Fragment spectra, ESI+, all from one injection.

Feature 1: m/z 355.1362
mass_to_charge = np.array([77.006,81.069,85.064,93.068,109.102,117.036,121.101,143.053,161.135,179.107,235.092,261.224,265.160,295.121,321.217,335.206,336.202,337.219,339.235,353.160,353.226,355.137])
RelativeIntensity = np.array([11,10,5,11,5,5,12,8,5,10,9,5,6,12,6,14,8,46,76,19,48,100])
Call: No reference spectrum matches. Formula: undetermined. Low-mass fragments fit 121.101 C9H13+, 109.102 C8H13+, 81.069 C6H9+. Observed at 4.2 min.

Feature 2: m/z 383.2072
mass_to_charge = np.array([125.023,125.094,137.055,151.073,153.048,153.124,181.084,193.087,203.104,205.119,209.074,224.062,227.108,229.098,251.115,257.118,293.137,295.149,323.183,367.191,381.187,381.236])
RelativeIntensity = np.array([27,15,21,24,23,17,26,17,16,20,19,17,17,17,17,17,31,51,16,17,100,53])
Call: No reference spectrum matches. Formula: undetermined. Observed at 4.2 min.

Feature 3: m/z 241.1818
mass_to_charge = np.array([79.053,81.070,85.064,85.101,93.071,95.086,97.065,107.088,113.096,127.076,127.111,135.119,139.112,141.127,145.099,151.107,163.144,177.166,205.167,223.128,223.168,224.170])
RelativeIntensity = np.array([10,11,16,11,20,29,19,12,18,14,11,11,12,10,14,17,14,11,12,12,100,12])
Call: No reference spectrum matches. Formula: undetermined. Mass differences fit CH2O2 + H2O to 177.166. Low-mass fragments fit 139.112 C9H15O+, 113.096 C7H13O+, 97.065 C6H9O+, 95.086 C7H11+. Observed at 4.2 min.

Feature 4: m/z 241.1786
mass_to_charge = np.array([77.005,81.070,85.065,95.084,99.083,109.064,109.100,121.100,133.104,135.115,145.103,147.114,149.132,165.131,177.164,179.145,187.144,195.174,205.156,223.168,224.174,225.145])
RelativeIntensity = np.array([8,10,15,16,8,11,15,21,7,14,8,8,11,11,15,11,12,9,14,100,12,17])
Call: Best ion formula, uncertain: C14H25O3+. Observed at 4.2 min.
Peak formulas, by exact mass: 223.168 C14H23O2+; 195.174 C13H23O+; 177.164 C13H21+; 149.132 C11H17+; 121.100 C9H13+; 109.064 C7H9O+; 85.065 C5H9O+; 81.070 C6H9+

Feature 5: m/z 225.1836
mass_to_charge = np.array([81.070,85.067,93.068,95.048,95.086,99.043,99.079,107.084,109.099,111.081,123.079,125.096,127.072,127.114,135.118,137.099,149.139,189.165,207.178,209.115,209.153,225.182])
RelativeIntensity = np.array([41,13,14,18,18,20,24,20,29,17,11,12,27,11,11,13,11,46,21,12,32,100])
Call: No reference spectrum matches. Formula: undetermined. Low-mass fragments fit 107.084 C8H11+, 95.086 C7H11+, 81.070 C6H9+. Observed at 4.2 min.

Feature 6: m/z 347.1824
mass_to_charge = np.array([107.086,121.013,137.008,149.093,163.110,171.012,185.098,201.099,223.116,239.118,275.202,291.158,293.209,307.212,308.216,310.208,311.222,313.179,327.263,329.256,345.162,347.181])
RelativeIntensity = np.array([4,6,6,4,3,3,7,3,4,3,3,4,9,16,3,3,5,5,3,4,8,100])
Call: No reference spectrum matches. Formula: undetermined. Low-mass fragments fit 107.086 C8H11+. Observed at 4.3 min.

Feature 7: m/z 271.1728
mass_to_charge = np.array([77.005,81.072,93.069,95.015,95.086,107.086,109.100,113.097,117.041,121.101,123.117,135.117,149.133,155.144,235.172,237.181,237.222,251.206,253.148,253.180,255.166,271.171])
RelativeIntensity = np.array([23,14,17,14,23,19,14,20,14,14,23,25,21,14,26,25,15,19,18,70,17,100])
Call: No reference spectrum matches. Formula: undetermined. Low-mass fragments fit 155.144 C10H19O+, 135.117 C10H15+, 123.117 C9H15+, 121.101 C9H13+, 107.086 C8H11+, 95.086 C7H11+. Observed at 4.3 min.

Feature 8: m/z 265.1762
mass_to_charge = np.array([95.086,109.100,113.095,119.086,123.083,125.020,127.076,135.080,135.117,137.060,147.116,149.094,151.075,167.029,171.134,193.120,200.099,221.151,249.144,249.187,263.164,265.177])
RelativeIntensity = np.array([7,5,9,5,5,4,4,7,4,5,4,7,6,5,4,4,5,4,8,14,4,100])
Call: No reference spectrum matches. Formula: undetermined. Low-mass fragments fit 127.076 C7H11O2+, 109.100 C8H13+, 95.086 C7H11+. Observed at 4.3 min.

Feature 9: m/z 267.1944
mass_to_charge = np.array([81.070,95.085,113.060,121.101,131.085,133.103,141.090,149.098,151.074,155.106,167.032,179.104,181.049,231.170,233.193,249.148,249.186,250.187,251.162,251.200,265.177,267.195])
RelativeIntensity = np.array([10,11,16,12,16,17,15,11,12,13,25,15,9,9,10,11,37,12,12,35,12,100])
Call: Best ion formula, uncertain: C16H27O3+. Observed at 4.3 min.

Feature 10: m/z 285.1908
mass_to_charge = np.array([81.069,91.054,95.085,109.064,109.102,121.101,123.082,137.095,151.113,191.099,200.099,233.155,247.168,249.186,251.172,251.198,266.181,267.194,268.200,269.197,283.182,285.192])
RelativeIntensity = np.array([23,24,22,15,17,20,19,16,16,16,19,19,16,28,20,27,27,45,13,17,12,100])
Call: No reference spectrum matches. Formula: undetermined. Low-mass fragments fit 109.102 C8H13+, 81.069 C6H9+. Observed at 4.3 min.

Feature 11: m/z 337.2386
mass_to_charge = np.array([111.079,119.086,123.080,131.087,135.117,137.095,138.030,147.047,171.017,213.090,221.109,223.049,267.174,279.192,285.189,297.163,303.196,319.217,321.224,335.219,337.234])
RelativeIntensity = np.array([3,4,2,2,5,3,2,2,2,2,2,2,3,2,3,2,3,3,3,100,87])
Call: Best ion formula, uncertain: C20H33O4+. A better scan would help confirm this. Observed at 4.4 min.

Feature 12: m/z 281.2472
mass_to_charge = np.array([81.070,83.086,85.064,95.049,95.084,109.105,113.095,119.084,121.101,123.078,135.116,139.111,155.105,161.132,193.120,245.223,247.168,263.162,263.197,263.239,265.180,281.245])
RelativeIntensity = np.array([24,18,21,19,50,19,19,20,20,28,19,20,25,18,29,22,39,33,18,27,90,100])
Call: Ion formula C18H33O2+; adduct and structure open. Observed at 4.4 min.

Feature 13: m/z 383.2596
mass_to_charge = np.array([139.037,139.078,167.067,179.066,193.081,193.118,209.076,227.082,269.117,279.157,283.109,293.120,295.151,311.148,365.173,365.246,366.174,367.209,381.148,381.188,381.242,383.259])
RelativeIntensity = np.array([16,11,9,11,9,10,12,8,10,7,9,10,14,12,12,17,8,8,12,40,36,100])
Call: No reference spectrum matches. Formula: undetermined. Observed at 4.4 min.

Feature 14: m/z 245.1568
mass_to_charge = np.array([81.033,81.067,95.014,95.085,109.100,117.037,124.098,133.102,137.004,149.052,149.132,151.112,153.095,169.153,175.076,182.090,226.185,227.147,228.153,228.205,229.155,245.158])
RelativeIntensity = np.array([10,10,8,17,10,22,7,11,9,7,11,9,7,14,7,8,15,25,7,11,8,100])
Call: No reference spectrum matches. Formula: undetermined. Low-mass fragments fit 109.100 C8H13+, 95.085 C7H11+. Observed at 4.5 min.

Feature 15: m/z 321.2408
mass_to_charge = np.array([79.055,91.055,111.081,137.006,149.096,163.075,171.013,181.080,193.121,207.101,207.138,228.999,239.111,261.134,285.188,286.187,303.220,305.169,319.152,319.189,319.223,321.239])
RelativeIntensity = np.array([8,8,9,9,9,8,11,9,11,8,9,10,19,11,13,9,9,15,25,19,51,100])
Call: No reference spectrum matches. Formula: undetermined. Low-mass fragments fit 149.096 C10H13O+, 111.081 C7H11O+, 91.055 C7H7+, 79.055 C6H7+. Often a marker: 91.055 (benzyl or tropylium); isomers are possible. Observed at 4.5 min.

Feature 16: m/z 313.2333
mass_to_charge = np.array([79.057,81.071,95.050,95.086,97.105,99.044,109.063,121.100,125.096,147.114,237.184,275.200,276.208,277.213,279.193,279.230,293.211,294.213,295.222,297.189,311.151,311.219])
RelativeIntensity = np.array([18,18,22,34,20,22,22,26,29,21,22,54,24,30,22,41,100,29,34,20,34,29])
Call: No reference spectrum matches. Formula: undetermined. Mass differences fit H2O to 295.222. Low-mass fragments fit 99.044 C5H7O2+, 95.050 C6H7O+, 81.071 C6H9+. Observed at 4.5 min.

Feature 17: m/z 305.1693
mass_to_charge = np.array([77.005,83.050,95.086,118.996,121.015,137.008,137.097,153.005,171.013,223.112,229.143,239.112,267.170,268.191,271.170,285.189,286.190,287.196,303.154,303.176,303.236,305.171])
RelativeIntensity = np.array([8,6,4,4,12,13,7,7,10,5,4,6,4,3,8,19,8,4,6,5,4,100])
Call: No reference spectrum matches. Formula: undetermined. Low-mass fragments fit 137.097 C9H13O+, 83.050 C5H7O+. Observed at 4.5 min.

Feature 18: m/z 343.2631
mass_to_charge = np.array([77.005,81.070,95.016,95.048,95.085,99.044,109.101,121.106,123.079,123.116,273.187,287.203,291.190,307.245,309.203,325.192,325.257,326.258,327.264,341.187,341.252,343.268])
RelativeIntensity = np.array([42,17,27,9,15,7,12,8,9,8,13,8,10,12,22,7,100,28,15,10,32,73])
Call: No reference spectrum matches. Formula: undetermined. Low-mass fragments fit 123.116 C9H15+, 109.101 C8H13+, 95.085 C7H11+, 81.070 C6H9+. Observed at 4.6 min.

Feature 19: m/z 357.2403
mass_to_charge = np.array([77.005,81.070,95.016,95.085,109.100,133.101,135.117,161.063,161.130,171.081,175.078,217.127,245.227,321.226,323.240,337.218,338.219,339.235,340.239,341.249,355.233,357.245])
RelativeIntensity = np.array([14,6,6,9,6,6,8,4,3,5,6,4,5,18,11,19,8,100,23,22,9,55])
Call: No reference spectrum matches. Formula: undetermined. Low-mass fragments fit 135.117 C10H15+, 133.101 C10H13+, 109.100 C8H13+, 95.085 C7H11+, 81.070 C6H9+. Observed at 4.6 min.

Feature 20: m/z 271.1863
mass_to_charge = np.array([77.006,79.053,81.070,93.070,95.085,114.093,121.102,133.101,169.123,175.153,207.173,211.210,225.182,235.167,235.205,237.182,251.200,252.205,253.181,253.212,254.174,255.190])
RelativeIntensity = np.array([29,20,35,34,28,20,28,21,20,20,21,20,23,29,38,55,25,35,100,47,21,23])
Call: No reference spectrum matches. Formula: undetermined. Low-mass fragments fit 93.070 C7H9+. Observed at 4.7 min.

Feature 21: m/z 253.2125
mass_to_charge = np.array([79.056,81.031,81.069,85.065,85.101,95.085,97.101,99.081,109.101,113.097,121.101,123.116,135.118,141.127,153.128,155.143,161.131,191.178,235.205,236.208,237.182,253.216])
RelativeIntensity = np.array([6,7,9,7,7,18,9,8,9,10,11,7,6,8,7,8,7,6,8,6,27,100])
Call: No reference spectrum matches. Formula: undetermined. Low-mass fragments fit 85.101 C6H13+. Observed at 4.7 min.

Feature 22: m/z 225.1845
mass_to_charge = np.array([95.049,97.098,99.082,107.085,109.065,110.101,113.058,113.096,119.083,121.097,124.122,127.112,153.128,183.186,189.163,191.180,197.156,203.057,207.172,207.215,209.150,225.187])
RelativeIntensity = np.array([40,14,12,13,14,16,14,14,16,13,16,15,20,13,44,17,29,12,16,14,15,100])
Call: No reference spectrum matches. Formula: undetermined. Mass differences fit 2 H2O to 189.163. Low-mass fragments fit 127.112 C8H15O+, 109.065 C7H9O+, 107.085 C8H11+, 95.049 C6H7O+. Observed at 4.7 min.

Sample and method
Acquired on: maXis
Study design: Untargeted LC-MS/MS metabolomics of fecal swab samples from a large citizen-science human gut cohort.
This injection: run type: blank
Project: AmericanGut3K dataset
Keywords: Fecal
MassIVE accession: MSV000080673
